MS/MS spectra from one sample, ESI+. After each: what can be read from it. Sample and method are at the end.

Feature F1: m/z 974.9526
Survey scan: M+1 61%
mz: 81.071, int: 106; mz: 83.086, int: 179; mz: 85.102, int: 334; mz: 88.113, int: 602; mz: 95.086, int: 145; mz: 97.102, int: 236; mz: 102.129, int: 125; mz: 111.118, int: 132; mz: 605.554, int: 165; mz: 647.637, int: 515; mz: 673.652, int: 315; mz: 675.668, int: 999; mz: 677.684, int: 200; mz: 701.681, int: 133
The ion is C63H124NO5+. Likely class: Glycerolipids. This scan alone may not settle the call. (p = 0.93). Observed at 18.2 min. Collision energy 25.

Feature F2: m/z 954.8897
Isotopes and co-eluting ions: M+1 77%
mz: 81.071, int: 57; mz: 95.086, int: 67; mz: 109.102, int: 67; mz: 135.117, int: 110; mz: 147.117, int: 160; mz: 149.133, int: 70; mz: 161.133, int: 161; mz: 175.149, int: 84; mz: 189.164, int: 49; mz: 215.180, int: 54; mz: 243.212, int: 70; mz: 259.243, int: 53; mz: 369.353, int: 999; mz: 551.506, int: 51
Fragments with one fitting formula: 161.133 C12H17+, 149.133 C11H17+, 147.117 C11H15+, 135.117 C10H15+, 109.102 C8H13+. Formula: undetermined. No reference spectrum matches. Observed at 18.1 min. Collision energy 25.

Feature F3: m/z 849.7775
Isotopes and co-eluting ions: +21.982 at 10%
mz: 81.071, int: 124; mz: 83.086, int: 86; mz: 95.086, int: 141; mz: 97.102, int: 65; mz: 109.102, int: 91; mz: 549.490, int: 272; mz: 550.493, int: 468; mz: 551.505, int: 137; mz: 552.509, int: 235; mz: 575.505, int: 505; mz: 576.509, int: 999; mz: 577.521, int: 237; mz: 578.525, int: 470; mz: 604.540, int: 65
The ion is C53H102NO6+. What was isolated is the M+1 isotope of that ion. Observed at 18.2 min. Collision energy 25.

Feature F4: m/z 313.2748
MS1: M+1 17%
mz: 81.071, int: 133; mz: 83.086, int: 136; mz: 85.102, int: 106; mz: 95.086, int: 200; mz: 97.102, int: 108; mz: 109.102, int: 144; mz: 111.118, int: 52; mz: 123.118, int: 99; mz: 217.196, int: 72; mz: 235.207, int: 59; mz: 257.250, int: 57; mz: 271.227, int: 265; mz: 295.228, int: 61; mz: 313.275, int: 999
Fragments: 109.102 C8H13+, 97.102 C7H13+, 95.086 C7H11+, 85.102 C6H13+, 83.086 C6H11+, 81.071 C6H9+. The ion is C19H37O3+. May be an in-source fragment. (p = 0.99). Observed at 18.2 min. Collision energy 25.

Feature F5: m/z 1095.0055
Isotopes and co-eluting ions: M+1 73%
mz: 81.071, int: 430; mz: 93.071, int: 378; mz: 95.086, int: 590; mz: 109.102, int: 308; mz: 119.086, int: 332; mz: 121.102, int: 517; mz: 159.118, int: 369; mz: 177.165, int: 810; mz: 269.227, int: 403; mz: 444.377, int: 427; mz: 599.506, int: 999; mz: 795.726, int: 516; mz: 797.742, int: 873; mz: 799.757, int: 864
Assigned ions: 799.757 C53H99O4+, 797.742 C53H97O4+, 177.165 C13H21+. Ion formula probably C71H132NO6+. Likely class: Glycerolipids. (p = 0.86). Observed at 18.2 min. Collision energy 25.

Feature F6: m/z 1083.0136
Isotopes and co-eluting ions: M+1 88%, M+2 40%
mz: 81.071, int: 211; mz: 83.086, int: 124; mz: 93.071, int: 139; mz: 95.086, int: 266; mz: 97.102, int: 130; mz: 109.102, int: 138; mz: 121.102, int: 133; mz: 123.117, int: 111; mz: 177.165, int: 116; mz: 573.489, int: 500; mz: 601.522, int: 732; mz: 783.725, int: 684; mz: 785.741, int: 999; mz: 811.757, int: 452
The ion is C70H132NO6+. This scan alone may not settle the call. Observed at 18.2 min. Collision energy 25.

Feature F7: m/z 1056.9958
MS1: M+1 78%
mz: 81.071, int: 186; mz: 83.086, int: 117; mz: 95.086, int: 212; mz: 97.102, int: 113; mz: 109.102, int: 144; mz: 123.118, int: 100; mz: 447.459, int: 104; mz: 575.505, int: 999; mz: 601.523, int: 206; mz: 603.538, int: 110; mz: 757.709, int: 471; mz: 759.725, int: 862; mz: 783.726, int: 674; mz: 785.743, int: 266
Fragments with one fitting formula: 109.102 C8H13+, 97.102 C7H13+, 95.086 C7H11+, 83.086 C6H11+, 81.071 C6H9+. Formula: undetermined. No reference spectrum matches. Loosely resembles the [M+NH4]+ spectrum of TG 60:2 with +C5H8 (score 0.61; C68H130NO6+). Observed at 18.2 min. Collision energy 25.

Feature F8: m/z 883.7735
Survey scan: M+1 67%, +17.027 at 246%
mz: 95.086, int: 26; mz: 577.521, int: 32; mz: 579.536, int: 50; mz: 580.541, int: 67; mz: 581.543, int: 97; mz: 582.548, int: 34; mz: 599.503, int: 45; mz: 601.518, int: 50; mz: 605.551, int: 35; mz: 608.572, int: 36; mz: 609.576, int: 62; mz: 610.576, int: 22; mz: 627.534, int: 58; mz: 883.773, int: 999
Fragments with one fitting formula: 95.086 C7H11+. Formula: undetermined. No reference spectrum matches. Observed at 18.2 min. Collision energy 25.

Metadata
Acquired on: Thermo Q Exactive Plus Orbitrap
Study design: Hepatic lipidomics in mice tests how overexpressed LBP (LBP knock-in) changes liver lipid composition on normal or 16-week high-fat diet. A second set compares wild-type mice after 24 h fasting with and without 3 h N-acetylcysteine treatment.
Method: positive mode, reversed phase C18
Run type: pooled QC
Sample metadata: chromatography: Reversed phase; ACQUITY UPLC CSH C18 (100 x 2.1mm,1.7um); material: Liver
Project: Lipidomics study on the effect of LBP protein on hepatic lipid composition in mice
